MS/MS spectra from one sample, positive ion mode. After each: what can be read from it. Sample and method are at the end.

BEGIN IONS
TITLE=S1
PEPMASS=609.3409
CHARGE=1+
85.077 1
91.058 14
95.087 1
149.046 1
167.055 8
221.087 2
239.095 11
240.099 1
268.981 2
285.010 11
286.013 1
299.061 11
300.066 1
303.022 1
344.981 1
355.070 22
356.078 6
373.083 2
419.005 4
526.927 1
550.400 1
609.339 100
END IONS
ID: Likely siloxane background ion. RT = 7.7 min

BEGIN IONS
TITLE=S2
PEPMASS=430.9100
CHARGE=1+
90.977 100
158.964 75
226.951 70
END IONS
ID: Likely inorganic or metal-containing ion. RT = 7.7 min

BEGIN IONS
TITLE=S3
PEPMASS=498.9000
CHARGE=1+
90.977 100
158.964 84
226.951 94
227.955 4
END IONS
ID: Likely salt cluster ion: C7H3O10F6Na6+. RT = 7.8 min

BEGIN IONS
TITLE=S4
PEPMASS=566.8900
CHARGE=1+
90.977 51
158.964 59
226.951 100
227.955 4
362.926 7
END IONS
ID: Likely inorganic or metal-containing ion. RT = 7.8 min

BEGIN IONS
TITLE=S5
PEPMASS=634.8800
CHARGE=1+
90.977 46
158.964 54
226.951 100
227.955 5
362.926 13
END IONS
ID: Likely inorganic or metal-containing ion. RT = 7.8 min

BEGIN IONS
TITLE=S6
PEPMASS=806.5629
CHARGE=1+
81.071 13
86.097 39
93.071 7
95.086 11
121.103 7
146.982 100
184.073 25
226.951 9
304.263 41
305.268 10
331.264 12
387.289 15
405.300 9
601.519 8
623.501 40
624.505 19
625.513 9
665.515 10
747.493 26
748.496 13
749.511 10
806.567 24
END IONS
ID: C44H82NNaO8P+; most likely C44H82NO8P as [M+Na]+. No structure assigned. This scan alone may not settle the call. RT = 7.8 min.
Annotated peaks: 806.567 C44H82NNaO8P+ (precursor); 749.511 C41H75NaO8P+ (loss of C3H7N); 331.264 C22H35O2+; 304.263 C18H35NNaO+; 146.982 C2H5NaO4P+; 95.086 C7H11+; 86.097 C5H12N+; 81.071 C6H9+

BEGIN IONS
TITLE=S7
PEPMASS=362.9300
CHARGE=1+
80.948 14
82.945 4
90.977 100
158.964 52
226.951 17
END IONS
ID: Likely salt cluster ion: C2H9O10SNa6+. RT = 7.8 min

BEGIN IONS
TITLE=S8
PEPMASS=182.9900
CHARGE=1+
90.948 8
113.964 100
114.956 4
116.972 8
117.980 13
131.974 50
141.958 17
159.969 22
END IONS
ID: Likely inorganic or metal-containing ion. RT = 7.8 min

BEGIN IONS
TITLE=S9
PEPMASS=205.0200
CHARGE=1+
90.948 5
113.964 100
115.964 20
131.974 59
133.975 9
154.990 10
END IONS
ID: Likely inorganic or metal-containing ion. RT = 7.8 min

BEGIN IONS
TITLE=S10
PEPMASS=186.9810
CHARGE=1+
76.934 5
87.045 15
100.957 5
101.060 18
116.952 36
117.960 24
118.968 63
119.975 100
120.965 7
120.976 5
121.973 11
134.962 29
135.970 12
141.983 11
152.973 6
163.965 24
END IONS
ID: Likely inorganic or metal-containing ion. RT = 7.8 min

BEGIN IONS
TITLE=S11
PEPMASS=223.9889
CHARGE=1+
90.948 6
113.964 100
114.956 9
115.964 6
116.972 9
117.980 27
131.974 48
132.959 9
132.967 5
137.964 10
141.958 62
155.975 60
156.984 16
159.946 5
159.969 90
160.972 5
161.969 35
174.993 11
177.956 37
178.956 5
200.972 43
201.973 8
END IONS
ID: Likely inorganic or metal-containing ion. RT = 7.8 min

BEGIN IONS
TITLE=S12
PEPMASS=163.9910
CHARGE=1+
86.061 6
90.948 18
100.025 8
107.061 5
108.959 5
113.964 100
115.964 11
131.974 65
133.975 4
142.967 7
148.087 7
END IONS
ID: Likely inorganic or metal-containing ion. RT = 7.8 min

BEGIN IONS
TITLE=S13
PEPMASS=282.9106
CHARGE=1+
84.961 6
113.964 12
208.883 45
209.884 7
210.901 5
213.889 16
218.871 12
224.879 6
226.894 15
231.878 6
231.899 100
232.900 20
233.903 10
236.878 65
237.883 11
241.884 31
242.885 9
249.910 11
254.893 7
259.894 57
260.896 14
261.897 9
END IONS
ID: Likely inorganic or metal-containing ion. RT = 7.8 min

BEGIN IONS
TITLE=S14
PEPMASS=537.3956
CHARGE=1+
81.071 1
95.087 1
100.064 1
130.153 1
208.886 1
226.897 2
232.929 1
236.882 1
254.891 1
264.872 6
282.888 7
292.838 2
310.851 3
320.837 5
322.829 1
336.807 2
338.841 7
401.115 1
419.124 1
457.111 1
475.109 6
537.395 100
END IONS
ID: Tentative composition C35H53O4+. This scan alone may not settle the call. RT = 7.8 min

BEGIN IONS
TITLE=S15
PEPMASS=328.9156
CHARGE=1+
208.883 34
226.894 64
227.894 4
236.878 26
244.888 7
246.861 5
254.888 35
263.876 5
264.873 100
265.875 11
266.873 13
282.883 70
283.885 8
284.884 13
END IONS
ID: Likely inorganic or metal-containing ion. RT = 7.8 min

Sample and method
Species: Zea mays
Mass spectrometer: Q-Exactive
Sample: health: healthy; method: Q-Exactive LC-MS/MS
Project: 3D-Maize I
